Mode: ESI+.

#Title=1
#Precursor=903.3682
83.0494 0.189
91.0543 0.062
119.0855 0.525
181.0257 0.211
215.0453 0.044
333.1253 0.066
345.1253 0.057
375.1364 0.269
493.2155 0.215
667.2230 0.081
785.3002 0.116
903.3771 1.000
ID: Small ions: 119.0855 C9H11+, 91.0543 C7H7+. Eluted at 923 s.

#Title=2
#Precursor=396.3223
173.0821 0.062
186.0906 0.060 "C12H12NO+"
396.3252 1.000 "C27H42NO+ (precursor)"
ID: C27H42NO+; most likely C27H41NO as [M+H]+. No structure assigned. Eluted at 1005 s.

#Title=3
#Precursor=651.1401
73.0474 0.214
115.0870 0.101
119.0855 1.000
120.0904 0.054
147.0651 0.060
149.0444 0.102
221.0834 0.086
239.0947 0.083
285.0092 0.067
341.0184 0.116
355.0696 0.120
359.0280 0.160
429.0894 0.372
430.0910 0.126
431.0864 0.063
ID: Small ions: 119.0855 C9H11+, 115.0870 C5H11N2O+. Eluted at 1147 s.

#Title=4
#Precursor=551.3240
147.1169 0.057 "C11H15+"
212.1632 0.036
251.0468 0.093
327.0782 1.000 "C18H16O4P+"
328.0814 0.137
383.1410 0.786 "C22H24O4P+"
384.1441 0.181
439.2036 0.400 "C26H32O4P+"
440.2064 0.113
495.2654 0.515 "C30H40O4P+ (C4H8 lost)"
496.2688 0.126
551.3287 0.692 "C34H48O4P+ (precursor)"
ID: [M+H]+ of C34H47O4P; best candidate, uncertain: bis(2,4-ditert-butylphenyl) phenyl phosphate, CC(C)(C)c1ccc(OP(=O)(Oc2ccccc2)Oc2ccc(C(C)(C)C)cc2C(C)(C)C)c(C(C)(C)C)c1. Eluted at 1156 s.
Chance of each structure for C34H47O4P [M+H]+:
  0.69 bis(2,4-ditert-butylphenyl) phenyl phosphate, CC(C)(C)c1ccc(OP(=O)(Oc2ccccc2)Oc2ccc(C(C)(C)C)cc2C(C)(C)C)c(C(C)(C)C)c1
  0.31 not listed

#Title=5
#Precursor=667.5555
70.0654 0.175 "C4H8N+"
83.0854 0.030
97.0767 0.020
97.1013 0.023
113.0700 0.020
114.0546 0.017
115.0863 1.000 "C5H11N2O+"
116.0702 0.228 "C5H10NO2+"
116.0893 0.070
133.0968 0.089 "C5H13N2O2+"
135.1168 0.015
141.0658 0.032
159.0765 0.043 "C6H11N2O3+"
237.2219 0.034
333.2893 0.053 "C21H37N2O+"
351.3002 0.075 "C21H39N2O2+"
352.2848 0.116 "C21H38NO3+"
353.2874 0.035
369.3137 0.047 "C21H41N2O3+"
667.5613 0.779 "C39H75N2O6+ (precursor)"
ID: C39H75N2O6+; most likely C39H74N2O6 as [M+H]+. No structure assigned. Likely class: Carboxylic acids and derivatives. Eluted at 1255 s.
Chance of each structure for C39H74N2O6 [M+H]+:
  0.11 CCCCCCC=CCCCCCCCC(O)CC(=O)OC(CCCCCCCCCCCCC)CC(=O)NC(CCCN)C(=O)O (in silico)
  0.89 not listed

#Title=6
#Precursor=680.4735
70.0647 0.151
115.0858 0.754
116.0702 0.152
133.0970 0.057
159.0759 0.040
351.3000 0.055 "C19H44O3P+"
352.2825 0.102
369.3121 0.052 "C26H41O+"
383.1404 0.073 "C22H24O4P+"
439.2028 0.292 "C26H32O4P+"
440.2078 0.081
495.2643 1.000 "C30H40O4P+"
496.2676 0.255
497.2731 0.048
551.3265 0.286 "C34H48O4P+"
552.3323 0.107
607.3901 0.089 "C38H56O4P+ (C4H11N lost)"
663.4514 0.835 "C42H64O4P+ (NH3 lost)"
664.4543 0.429 "C41H63NO4P+ (CH4 lost)"
665.4564 0.085
ID: Tentative composition C42H67NO4P+. Eluted at 1349 s.

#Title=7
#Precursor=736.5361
72.0802 0.049 "C4H10N+"
74.0962 1.000 "C4H12N+"
692.9125 0.068
736.5410 0.244 "C51H71NNaO+ (precursor)"
ID: Tentative composition C51H71NNaO+. Eluted at 1351 s.

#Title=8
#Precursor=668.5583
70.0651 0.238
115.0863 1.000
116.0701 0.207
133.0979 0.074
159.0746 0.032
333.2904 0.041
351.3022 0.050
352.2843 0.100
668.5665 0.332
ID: Tentative composition C39H75N2O6+. The selected precursor is its M+1 isotope peak. Eluted at 1369 s.

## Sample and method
Species: Burkholderia
Mass spectrometer: impact
Sample: medium: LB; extract: ethyl acetate; time: 48 h
Title: Burkholderia trimethoprim LB
Accession: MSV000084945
